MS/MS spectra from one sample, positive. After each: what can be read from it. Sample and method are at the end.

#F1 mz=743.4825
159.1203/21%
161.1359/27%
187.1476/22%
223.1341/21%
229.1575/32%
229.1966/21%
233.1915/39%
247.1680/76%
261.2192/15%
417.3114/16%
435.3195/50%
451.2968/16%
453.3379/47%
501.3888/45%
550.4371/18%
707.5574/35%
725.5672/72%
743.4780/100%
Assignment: Tentative composition C42H67N2O9+. (p = 0.54). RT 813 s.
Peak formulas, by exact mass: 187.1476 C14H19+ | 223.1341 C16H17N+• | 229.1575 C16H21O+ | 247.1680 C16H23O2+ | 261.2192 C18H29O+ | 435.3195 C25H43N2O4+ | 451.2968 C21H43N2O8+ | 453.3379 C23H49O8+ | 550.4371 C40H56N+ | 743.4780 precursor

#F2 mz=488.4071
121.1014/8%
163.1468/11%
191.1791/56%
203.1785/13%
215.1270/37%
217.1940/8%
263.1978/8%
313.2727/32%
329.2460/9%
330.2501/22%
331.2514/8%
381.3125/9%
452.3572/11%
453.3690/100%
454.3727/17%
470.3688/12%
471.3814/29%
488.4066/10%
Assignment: C31H54NO3+; most likely C31H50O3 as [M+NH4]+. No structure assigned. This scan alone may not settle the call. (p = 0.76). RT 798 s.
Peak formulas, by exact mass: 163.1468 C12H19+ | 191.1791 C14H23+ | 203.1785 C15H23+ | 217.1940 C16H25+ | 263.1978 C17H27O2+ | 313.2727 C19H37O3+ | 329.2460 C22H33O2+ | 453.3690 C31H49O2+ (H2O + NH3 lost) | 471.3814 C31H51O3+ (NH3 lost) | 488.4066 precursor

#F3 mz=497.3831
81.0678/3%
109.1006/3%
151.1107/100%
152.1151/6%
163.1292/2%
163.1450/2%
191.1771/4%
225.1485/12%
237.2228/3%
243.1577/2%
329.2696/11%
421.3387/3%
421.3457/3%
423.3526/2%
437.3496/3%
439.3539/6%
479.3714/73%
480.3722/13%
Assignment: Tentative composition C29H53O6+. (p = 0.81). RT 802 s.
Peak formulas, by exact mass: 151.1107 C10H15O+ | 225.1485 C13H21O3+ | 479.3714 C29H51O5+ (H2O lost)

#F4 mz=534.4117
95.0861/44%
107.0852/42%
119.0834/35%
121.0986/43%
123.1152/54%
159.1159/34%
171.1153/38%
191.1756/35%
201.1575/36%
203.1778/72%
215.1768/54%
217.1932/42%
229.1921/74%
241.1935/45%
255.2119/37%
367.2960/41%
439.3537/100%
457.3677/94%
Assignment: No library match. No confident formula. Small ions: 171.1153 C13H15+, 159.1159 C12H15+, 107.0852 C8H11+. RT 800 s.

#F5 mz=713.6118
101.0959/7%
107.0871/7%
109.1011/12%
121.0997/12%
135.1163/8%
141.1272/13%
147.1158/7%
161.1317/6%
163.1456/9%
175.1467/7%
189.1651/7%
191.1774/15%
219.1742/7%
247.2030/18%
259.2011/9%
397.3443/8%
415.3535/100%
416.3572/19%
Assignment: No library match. No confident formula. Small ions: 147.1158 C11H15+, 141.1272 C9H17O+, 135.1163 C10H15+, 109.1011 C8H13+, 101.0959 C6H13O+. RT 812 s.

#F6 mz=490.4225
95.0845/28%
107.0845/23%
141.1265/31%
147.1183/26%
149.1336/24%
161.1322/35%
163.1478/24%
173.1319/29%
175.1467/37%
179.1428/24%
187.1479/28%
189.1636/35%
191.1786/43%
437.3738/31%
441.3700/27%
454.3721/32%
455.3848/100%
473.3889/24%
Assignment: Tentative composition C31H56NO3+. (p = 0.54). RT 810 s.
Peak formulas, by exact mass: 95.0845 C7H11+ | 107.0845 C8H11+ | 141.1265 C9H17O+ | 163.1478 C12H19+ | 173.1319 C13H17+ | 175.1467 C13H19+ | 179.1428 C12H19O+ | 187.1479 C14H19+ | 189.1636 C14H21+ | 191.1786 C14H23+ | 437.3738 C31H49O+ (2 H2O + NH3 lost) | 441.3700 C30H49O2+ (CH7NO lost) | 455.3848 C31H51O2+ (H2O + NH3 lost)

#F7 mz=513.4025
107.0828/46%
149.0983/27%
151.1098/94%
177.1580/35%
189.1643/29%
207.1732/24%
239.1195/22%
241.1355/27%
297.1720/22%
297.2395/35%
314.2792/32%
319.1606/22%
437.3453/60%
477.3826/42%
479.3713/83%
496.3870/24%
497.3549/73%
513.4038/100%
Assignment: Tentative composition C32H53N2O3+. Another ion of the same compound would help confirm this. RT 814 s.

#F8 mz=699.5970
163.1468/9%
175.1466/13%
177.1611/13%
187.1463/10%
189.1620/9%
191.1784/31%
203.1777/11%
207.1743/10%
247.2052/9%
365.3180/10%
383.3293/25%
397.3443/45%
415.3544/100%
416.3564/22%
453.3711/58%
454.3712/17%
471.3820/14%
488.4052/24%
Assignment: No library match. No confident formula. Small ions: 163.1468 C12H19+. RT 825 s.

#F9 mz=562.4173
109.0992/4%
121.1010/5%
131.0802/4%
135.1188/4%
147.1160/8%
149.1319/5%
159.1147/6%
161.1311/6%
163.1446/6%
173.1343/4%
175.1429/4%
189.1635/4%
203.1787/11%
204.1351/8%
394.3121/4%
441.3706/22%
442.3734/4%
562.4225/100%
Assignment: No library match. No confident formula. Small ions: 147.1160 C11H15+, 131.0802 C5H11N2O2+. RT 828 s.

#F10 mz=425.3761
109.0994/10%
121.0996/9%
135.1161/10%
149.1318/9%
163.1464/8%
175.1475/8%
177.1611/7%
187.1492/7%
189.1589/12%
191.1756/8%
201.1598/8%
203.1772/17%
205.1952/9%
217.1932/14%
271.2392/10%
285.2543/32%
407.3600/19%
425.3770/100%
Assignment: Ion formula C30H49O+; adduct and structure open. RT 819 s.

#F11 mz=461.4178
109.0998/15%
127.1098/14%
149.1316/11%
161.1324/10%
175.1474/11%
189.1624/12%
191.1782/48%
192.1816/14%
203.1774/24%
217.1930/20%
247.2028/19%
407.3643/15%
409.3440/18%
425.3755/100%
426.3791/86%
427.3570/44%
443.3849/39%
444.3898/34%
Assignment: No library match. No confident formula. Precursor loses NH3 to 444.3898, H2O + NH3 to 426.3791. Small ions: 109.0998 C8H13+. RT 838 s.

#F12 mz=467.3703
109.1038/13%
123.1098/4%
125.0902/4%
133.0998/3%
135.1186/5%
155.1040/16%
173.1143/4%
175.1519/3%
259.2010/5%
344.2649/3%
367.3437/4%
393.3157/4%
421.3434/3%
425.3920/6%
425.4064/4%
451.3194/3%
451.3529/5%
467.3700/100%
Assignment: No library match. No confident formula. RT 837 s.

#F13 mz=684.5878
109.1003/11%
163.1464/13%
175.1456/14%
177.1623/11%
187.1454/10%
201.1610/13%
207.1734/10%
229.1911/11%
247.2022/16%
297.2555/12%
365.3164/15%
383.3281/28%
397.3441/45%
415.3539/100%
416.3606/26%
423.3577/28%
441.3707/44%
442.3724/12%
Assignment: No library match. No confident formula. Small ions: 109.1003 C8H13+. RT 825 s.

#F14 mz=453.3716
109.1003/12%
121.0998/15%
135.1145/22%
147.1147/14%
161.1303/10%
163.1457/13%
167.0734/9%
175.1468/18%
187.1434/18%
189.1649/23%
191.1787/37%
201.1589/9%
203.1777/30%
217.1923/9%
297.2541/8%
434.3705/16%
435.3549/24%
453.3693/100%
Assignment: Ion formula C31H49O2+; adduct and structure open. RT 840 s.

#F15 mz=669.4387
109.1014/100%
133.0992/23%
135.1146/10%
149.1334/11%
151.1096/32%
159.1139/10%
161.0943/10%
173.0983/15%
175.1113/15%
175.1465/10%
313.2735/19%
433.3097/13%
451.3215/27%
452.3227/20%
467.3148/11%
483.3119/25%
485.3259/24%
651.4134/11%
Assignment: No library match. No confident formula. Small ions: 109.1014 C8H13+. RT 817 s.

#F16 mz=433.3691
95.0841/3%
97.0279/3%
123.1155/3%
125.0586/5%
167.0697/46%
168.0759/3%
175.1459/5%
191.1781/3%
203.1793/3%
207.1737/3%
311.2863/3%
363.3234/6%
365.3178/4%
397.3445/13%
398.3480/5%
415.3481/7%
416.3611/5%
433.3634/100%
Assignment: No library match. Ranked ion formulas (unconfirmed): C28H49O3+ (62% of fragment height). Small ions: 123.1155 C9H15+. RT 824 s.

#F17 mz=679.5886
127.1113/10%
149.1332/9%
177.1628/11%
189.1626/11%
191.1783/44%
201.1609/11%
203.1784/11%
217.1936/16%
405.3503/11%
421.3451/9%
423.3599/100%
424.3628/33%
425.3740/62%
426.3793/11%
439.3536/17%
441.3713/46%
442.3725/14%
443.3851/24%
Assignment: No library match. No confident formula. RT 836 s.

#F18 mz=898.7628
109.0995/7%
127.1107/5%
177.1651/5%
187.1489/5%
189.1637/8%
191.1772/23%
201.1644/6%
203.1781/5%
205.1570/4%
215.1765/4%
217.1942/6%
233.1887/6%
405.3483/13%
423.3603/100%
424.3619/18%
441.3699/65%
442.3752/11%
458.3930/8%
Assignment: C60H100NO4+; most likely C30H48O2 as [2M+NH4]+. No structure assigned. Another ion of the same compound would help confirm this. (p = 0.87). RT 833 s.
Peak formulas, by exact mass: 127.1107 C8H15O+ | 189.1637 C14H21+ | 203.1781 C15H23+ | 217.1942 C16H25+ | 233.1887 C16H25O+ | 405.3483 C30H45+ | 423.3603 C30H47O+ | 441.3699 C30H49O2+

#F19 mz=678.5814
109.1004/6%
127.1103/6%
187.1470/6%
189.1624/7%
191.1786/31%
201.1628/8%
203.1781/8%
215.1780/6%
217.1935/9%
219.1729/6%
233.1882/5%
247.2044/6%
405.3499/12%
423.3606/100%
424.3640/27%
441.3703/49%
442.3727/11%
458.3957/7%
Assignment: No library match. Ranked ion formulas (unconfirmed): C45H76NO3+ (88% of fragment height). If right, neutral C45H72O3, [M+NH4]+. If C45H76NO3+: main product ions: 458.3957 C30H52NO2+, 441.3703 C30H49O2+, 423.3606 C30H47O+, 405.3499 C30H45+, 247.2044 C17H27O+, 233.1882 C16H25O+, 219.1729 C15H23O+, 217.1935 C16H25+, 215.1780 C16H23+, 203.1781 C15H23+, 201.1628 C15H21+, 191.1786 C14H23+, 189.1624 C14H21+, 187.1470 C14H19+, 127.1103 C8H15O+, 109.1004 C8H13+. RT 833 s.

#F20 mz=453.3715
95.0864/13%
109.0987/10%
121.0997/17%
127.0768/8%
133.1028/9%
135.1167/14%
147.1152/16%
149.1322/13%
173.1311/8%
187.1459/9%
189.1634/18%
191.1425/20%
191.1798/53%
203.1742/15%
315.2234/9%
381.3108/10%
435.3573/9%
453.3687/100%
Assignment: Ion formula C31H49O2+; adduct and structure open. RT 795 s.

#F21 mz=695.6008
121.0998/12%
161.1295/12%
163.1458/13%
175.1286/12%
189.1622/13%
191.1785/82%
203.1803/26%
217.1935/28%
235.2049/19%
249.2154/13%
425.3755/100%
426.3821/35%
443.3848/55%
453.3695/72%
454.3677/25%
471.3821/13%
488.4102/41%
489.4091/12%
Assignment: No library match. No confident formula. RT 841 s.

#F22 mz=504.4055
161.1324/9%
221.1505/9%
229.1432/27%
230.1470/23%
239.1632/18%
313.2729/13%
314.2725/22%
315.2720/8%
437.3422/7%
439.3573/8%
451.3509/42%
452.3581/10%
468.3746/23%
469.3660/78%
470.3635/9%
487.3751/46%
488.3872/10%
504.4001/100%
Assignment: Tentative composition C28H56NO6+. What was isolated is the M+2 isotope of that ion. RT 824 s.

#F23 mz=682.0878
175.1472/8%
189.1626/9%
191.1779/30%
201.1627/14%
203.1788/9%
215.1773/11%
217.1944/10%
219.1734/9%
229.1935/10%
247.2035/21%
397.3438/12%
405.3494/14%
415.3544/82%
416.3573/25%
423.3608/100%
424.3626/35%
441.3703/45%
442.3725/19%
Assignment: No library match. No confident formula. RT 831 s.

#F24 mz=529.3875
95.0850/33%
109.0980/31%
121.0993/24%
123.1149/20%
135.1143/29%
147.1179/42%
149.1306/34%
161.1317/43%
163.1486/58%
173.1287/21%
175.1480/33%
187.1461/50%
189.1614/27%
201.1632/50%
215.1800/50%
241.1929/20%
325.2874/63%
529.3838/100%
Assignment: Ion formula C33H53O5+; adduct and structure open. RT 797 s.

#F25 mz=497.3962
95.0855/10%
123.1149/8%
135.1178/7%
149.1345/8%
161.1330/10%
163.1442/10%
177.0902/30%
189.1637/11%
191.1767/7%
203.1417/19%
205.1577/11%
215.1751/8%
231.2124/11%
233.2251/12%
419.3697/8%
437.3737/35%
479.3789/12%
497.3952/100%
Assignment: Ion formula C33H53O3+; adduct and structure open. RT 849 s.

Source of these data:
Source: Euphorbia myrsinites
MS platform: Maxis II q-TOF
Preparation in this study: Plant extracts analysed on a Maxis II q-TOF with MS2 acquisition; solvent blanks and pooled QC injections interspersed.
Title: Various plant parts
MassIVE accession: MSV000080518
